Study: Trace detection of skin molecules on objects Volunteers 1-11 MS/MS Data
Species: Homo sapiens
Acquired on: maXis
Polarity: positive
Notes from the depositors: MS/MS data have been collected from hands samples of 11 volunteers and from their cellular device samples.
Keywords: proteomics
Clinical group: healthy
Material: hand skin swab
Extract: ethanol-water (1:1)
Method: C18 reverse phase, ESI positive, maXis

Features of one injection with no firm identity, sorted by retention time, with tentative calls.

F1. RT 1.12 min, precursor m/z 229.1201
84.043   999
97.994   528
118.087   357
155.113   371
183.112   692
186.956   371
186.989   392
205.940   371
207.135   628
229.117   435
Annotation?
Likely formula C10H16N2O4 ([M+H]+, ion C10H17N2O4+). Much of the strong signal is not assigned to this ion.

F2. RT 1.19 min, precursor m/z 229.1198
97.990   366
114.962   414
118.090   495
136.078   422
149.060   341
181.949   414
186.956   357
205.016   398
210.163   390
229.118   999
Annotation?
Best ion formula, uncertain: C10H17N2O4+. A better scan would help confirm this. Much of the strong signal is not assigned to this ion.

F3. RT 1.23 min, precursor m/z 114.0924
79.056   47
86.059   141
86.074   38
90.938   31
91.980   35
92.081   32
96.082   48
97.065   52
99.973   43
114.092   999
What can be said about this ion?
Likely formula C6H11NO ([M+H]+, ion C6H12NO+).

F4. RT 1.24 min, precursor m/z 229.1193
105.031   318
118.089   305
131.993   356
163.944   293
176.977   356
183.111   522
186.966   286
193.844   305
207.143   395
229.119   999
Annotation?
Best ion formula, uncertain: C10H17N2O4+. A better scan would help confirm this. Much of the strong signal is not assigned to this ion.

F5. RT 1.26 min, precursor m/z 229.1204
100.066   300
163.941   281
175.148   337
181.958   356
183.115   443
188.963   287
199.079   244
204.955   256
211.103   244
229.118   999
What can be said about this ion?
Best ion formula, uncertain: C10H17N2O4+. A better scan would help confirm this.

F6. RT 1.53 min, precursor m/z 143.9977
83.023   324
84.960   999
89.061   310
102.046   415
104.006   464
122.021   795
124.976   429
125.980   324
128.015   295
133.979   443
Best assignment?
Reads as inorganic or metal-containing ion. A better scan would help confirm this.

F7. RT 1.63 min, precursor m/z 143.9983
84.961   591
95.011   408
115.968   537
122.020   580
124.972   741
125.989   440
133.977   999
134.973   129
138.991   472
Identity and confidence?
Reads as inorganic or metal-containing ion.

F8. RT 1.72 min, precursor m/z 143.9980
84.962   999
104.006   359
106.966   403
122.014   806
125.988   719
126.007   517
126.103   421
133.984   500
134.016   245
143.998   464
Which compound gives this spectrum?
Reads as inorganic or metal-containing ion. A better scan would help confirm this.

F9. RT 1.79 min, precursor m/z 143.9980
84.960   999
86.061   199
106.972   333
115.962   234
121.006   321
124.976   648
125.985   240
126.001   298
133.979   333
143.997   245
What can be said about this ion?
Reads as inorganic or metal-containing ion. A better scan would help confirm this.

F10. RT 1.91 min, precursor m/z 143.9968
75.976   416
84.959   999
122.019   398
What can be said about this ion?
Reads as inorganic or metal-containing ion. A better scan would help confirm this.

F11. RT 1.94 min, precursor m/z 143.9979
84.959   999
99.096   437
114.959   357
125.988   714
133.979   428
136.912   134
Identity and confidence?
Reads as inorganic or metal-containing ion.

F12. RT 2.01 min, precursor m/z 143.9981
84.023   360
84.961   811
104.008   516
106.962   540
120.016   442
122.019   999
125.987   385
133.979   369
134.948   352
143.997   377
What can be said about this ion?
Reads as inorganic or metal-containing ion. A better scan would help confirm this.

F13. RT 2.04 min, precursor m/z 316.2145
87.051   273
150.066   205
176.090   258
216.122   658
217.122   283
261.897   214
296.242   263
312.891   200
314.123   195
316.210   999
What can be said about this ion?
Best ion formula, uncertain: C16H30NO5+. A better scan would help confirm this.

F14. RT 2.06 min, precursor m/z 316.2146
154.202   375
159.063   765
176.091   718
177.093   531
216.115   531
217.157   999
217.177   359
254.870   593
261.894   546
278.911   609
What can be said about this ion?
Best ion formula, uncertain: C16H30NO5+.

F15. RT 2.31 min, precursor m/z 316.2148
102.092   267 C5H12NO+
123.115   79
129.114   27
160.131   33
184.167   31
239.916   32
243.962   31
261.910   33
266.998   27
316.212   999 C16H30NO5+ precursor
What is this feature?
Best ion formula, uncertain: C16H30NO5+. A better scan would help confirm this.
Structure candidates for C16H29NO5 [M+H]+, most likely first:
21% COC(=O)CCC(=O)OCCN1C(C)(C)CC(O)CC1(C)C
4% C=C(CC(=O)OC)OOCCN1C(C)(C)CC(O)CC1(C)C
75% other

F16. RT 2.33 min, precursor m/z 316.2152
102.091   374 C5H12NO+
103.095   54
123.117   34 C9H15+ loss of C7H15NO5
124.121   37
175.836   23
184.172   45
221.084   25
222.043   23
259.063   23
316.212   999 C16H30NO5+ precursor
Which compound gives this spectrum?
Best ion formula, uncertain: C16H30NO5+. A better scan would help confirm this.
Structure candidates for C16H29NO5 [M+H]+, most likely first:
21% COC(=O)CCC(=O)OCCN1C(C)(C)CC(O)CC1(C)C
4% C=C(CC(=O)OC)OOCCN1C(C)(C)CC(O)CC1(C)C
75% other

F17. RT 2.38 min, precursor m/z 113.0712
86.060   999 C4H8NO+ loss of HCN
99.023   483
113.072   426
Which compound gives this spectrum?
Likely formula C5H8N2O ([M+H]+, ion C5H9N2O+). A better scan would help confirm this.

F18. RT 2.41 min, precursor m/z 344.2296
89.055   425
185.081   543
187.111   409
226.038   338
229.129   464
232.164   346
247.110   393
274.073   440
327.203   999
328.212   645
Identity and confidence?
Best ion formula, uncertain: C14H34NO8+. This ion alone may not settle the call.

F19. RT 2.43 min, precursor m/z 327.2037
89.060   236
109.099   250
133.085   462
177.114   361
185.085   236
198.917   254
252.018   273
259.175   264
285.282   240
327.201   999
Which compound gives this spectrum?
[M+H]+ of C14H30O8; best candidate, uncertain: heptaethylene glycol, OCCOCCOCCOCCOCCOCCOCCO. Much of the strong signal is not assigned to this ion.

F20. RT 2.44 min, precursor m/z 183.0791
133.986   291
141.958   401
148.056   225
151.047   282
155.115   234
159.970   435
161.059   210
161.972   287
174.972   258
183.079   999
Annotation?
Best ion formula, uncertain: C6H16O4P+. The call may need more than this one scan. Much of the strong signal is not assigned to this ion.

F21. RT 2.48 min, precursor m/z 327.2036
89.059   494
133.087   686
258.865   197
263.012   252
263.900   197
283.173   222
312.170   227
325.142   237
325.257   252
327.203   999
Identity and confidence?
Likely heptaethylene glycol, OCCOCCOCCOCCOCCOCCOCCO (C14H30O8, [M+H]+).

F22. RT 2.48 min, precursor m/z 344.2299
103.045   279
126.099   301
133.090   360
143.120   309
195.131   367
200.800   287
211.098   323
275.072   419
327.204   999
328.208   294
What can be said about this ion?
Best ion formula, uncertain: C14H34NO8+. This ion alone may not settle the call. Much of the strong signal is not assigned to this ion.

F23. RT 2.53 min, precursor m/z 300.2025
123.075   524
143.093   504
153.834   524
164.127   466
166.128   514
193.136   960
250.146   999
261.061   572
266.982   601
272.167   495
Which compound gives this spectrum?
Low-mass fragments fit 164.127 C7H18NO3+.

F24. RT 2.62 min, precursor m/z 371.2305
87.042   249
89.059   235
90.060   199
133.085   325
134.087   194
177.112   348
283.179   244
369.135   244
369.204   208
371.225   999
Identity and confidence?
The ion is C16H35O9+. Much of the strong signal is not assigned to this ion.

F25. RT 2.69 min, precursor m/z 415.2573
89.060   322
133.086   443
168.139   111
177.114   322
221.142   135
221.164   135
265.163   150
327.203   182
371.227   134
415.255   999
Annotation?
Likely Nonaethylene glycol, OCCOCCOCCOCCOCCOCCOCCOCCOCCO (C18H38O10, [M+H]+).

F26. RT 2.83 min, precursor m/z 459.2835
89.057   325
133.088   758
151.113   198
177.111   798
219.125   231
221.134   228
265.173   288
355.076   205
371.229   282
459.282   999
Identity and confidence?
Likely decaethylene glycol, OCCOCCOCCOCCOCCOCCOCCOCCOCCOCCO (C20H42O11, [M+H]+). Much of the strong signal is not assigned to this ion.

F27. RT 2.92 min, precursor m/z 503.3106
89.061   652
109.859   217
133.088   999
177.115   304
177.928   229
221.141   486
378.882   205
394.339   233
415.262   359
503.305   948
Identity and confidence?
The ion is C22H47O12+. Much of the strong signal is not assigned to this ion.

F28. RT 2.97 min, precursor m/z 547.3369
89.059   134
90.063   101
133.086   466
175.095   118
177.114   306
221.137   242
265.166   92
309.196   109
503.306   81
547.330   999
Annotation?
[M+H]+ of C24H50O13; best candidate, uncertain: dodecaethylene glycol, OCCOCCOCCOCCOCCOCCOCCOCCOCCOCCOCCOCCO.

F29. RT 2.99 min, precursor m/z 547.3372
87.045   135 C4H7O2+
89.060   284 C4H9O2+
133.087   705 C6H13O3+
177.111   557 C8H17O4+
178.114   173
221.138   230 C10H21O5+
265.164   150 C12H25O6+
309.185   108
371.230   103 C16H35O9+ loss of C8H16O4
547.332   999 C24H51O13+ precursor
Best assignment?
[M+H]+ of C24H50O13; best candidate, uncertain: dodecaethylene glycol, OCCOCCOCCOCCOCCOCCOCCOCCOCCOCCOCCOCCO. Likely class: Organooxygen compounds.
Structure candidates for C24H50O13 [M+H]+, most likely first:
54% dodecaethylene glycol, OCCOCCOCCOCCOCCOCCOCCOCCOCCOCCOCCOCCO
14% OCCOCCOCCOCCOCCOCCCCOCCOCCOCCOCCOCCOO
4% COC(COCCOCCOCCOCCOCCOCCOCCOCCOCCOCCO)OC
28% other

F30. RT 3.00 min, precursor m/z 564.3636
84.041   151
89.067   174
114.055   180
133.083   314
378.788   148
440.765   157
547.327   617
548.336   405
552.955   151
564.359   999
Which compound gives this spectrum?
Best ion formula, uncertain: C24H54NO13+. A better scan would help confirm this. Much of the strong signal is not assigned to this ion.

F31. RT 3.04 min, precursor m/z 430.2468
101.022   73
102.092   87 C5H12NO+
123.115   120
159.065   125 C7H11O4+ (piece *CCOC(=O)CCC(=O)OC)
202.031   82
216.123   999 C10H18NO4+
217.124   123
242.133   172
329.955   80
430.243   829 C21H36NO8+ precursor
Best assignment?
Likely COC(=O)CCC(=O)OCCN1C(C)(C)CC(OC(=O)CCC(=O)OC)CC1(C)C (C21H35NO8, [M+H]+). A better scan would help confirm this.
Structure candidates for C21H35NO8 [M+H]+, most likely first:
72% COC(=O)CCC(=O)OCCN1C(C)(C)CC(OC(=O)CCC(=O)OC)CC1(C)C
28% other

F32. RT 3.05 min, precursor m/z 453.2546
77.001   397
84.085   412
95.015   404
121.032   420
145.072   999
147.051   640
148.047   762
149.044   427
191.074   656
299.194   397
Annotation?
Unknown.

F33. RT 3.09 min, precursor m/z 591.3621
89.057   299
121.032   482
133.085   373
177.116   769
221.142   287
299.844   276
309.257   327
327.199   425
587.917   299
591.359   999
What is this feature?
Best ion formula, uncertain: C26H55O14+. A better scan would help confirm this. Much of the strong signal is not assigned to this ion.

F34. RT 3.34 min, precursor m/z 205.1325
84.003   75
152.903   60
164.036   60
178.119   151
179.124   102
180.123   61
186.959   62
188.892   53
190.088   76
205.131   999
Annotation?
Best ion formula, uncertain: C10H18N2NaO+. A better scan would help confirm this.
